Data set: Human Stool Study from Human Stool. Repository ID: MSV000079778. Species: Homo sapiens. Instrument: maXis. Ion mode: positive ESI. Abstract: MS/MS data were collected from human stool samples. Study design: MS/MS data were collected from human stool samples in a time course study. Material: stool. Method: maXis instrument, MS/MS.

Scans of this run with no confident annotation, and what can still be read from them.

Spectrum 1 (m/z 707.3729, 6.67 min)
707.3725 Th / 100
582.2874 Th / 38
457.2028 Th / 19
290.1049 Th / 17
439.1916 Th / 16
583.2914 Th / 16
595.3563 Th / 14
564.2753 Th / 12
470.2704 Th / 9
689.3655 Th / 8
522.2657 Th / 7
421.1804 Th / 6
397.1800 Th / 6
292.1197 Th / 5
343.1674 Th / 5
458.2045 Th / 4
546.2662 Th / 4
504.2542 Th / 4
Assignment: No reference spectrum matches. Tentative formulas, best first: C43H51N2O7+, score 0.12.

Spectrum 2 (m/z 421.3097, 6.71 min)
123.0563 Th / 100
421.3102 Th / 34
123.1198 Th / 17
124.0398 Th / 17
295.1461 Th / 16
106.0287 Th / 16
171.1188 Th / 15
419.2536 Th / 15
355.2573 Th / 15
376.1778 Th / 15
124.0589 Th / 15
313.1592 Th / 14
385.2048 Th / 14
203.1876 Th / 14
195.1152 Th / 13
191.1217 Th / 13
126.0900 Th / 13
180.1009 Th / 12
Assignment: Tentative composition C27H42NaO2+. This ion alone may not settle the call. Some main peaks are unassigned, so the spectrum may be mixed.

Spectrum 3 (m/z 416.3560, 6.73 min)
416.3550 Th / 100 [precursor]
273.2236 Th / 20 [C19H29O+]
398.3453 Th / 17 [C27H44NO+ (H2O lost)]
161.1333 Th / 13 [C12H17+]
255.2123 Th / 12 [C19H27+]
230.1207 Th / 10
159.1177 Th / 5 [C12H15+]
163.1143 Th / 4
399.3479 Th / 4
147.1165 Th / 4 [C11H15+]
274.2238 Th / 3
256.2149 Th / 3
119.0864 Th / 3 [C9H11+]
184.1193 Th / 3
414.3448 Th / 3
173.1314 Th / 3
131.0859 Th / 3 [C10H11+]
109.1022 Th / 3 [C8H13+]
Assignment: [M+H]+ of C27H45NO2, probably Tomatidine, CC1CCC2(NC1)OC1CC3C4CCC5CC(O)CCC5(C)C4CCC3(C)C1C2C. (p = 0.84).
Possible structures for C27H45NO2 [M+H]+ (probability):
  84% Tomatidine, CC1CCC2(NC1)OC1CC3C4CCC5CC(O)CCC5(C)C4CCC3(C)C1C2C
  16% something else

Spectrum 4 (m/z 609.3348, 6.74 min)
484.2529 Th / 100 [C31H34NO4+]
180.1027 Th / 75 [C10H14NO2+]
485.2529 Th / 62 [C28H37O7+]
317.1495 Th / 43
486.2604 Th / 42 [C26H36N3O6+]
468.2590 Th / 41
343.1682 Th / 40 [C19H23N2O4+]
361.1760 Th / 38
303.1708 Th / 37 [C17H23N2O3+]
331.1675 Th / 32 [C18H23N2O4+]
301.1610 Th / 26 [C22H21O+]
607.2823 Th / 23
278.2194 Th / 22
283.1414 Th / 22 [C12H19N4O4+]
150.0877 Th / 21 [C4H12N3O3+]
138.0959 Th / 21
181.0993 Th / 21 [C9H13N2O2+]
95.0547 Th / 21
Assignment: Likely formula C33H44N4O7 ([M+H]+, ion C33H45N4O7+). This scan alone may not settle the call. (p = 0.81).
Possible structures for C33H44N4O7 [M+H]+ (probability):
  11% CCC1=C(C)C(Cc2[nH]c(Cc3[nH]c(CC4NC(=O)C(C)=C4CCO)c(C)c3CCC(=O)O)c(CCC(=O)O)c2C)NC1=O
  89% something else

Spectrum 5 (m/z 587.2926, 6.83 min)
587.2928 Th / 100 [precursor]
255.1530 Th / 87
343.1328 Th / 58
299.1399 Th / 21 [C17H19N2O3+]
297.1260 Th / 19 [C17H17N2O3+]
585.2825 Th / 19
155.0727 Th / 17 [C11H9N+•]
569.2791 Th / 16 [C33H37N4O5+ (H2O lost)]
148.0723 Th / 16 [C4H10N3O3+]
166.0874 Th / 14 [C9H12NO2+]
168.1009 Th / 13 [C7H12N4O+•]
257.1675 Th / 12 [C16H21N2O+]
344.1492 Th / 12
464.2238 Th / 11
299.1794 Th / 11 [C23H23+]
428.1785 Th / 10 [C31H24O2+•]
240.1264 Th / 10 [C15H16N2O+•]
129.0536 Th / 10
Assignment: Tentative composition C33H39N4O6+. This scan alone may not settle the call. (p = 0.74).
Possible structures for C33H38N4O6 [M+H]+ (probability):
  9% CC=C1C(=Cc2[nH]c(C=c3[nH]c(=CC4=NC(=O)C(CC)=C4C)c(C)c3CCC(=O)O)c(CCC(=O)O)c2C)N=C(O)C1C
  7% CCC1=C(C)C(C=c2[nH]c(=Cc3[nH]c(C=C4NC(=O)C(C)=C4CC)c(C)c3CCC(=O)O)c(CCC(=O)O)c2C)=NC1=O
  84% something else

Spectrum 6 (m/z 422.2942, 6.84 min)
124.0403 Th / 100 [C6H6NO2+]
422.2924 Th / 33 [precursor]
155.1452 Th / 8
125.0436 Th / 7
151.0768 Th / 6 [C9H11O2+]
278.1814 Th / 6
245.2315 Th / 6
222.1995 Th / 6
125.1277 Th / 6
210.1257 Th / 6
273.1549 Th / 6
135.1154 Th / 6
266.1037 Th / 6 [C13H16NO5+]
185.1341 Th / 5 [C14H17+]
95.0853 Th / 5 [C7H11+]
109.1049 Th / 5
267.1749 Th / 5
149.1361 Th / 5
Assignment: Tentative composition C24H40NO5+. (p = 0.56)

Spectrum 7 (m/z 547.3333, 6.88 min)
422.2476 Th / 100
255.1515 Th / 51 [C16H19N2O+]
423.2505 Th / 33
547.3318 Th / 26 [precursor]
256.1544 Th / 10
271.1469 Th / 4
362.2296 Th / 4
424.2560 Th / 3
257.1627 Th / 3
126.0912 Th / 3
180.1035 Th / 3
425.2523 Th / 3
Assignment: Likely formula C32H42N4O4 ([M+H]+, ion C32H43N4O4+). Likely class: Tetrapyrroles and derivatives. (p = 0.79)

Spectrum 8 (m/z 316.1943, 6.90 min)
316.1931 Th / 100 [precursor]
123.0445 Th / 79 [C7H7O2+]
149.0609 Th / 15 [C9H9O2+]
163.0420 Th / 13
142.0797 Th / 12 [C11H10+•]
157.0654 Th / 12 [C11H9O+]
189.1311 Th / 11
164.0791 Th / 11
131.0506 Th / 10 [C9H7O+]
203.1060 Th / 10
314.3170 Th / 10
245.1204 Th / 10
217.1315 Th / 9
143.0877 Th / 9
163.0783 Th / 9
256.0772 Th / 9
150.0894 Th / 9
147.0391 Th / 8
Assignment: Likely formula C19H25NO3 ([M+H]+, ion C19H26NO3+). This scan alone may not settle the call. (p = 0.78)
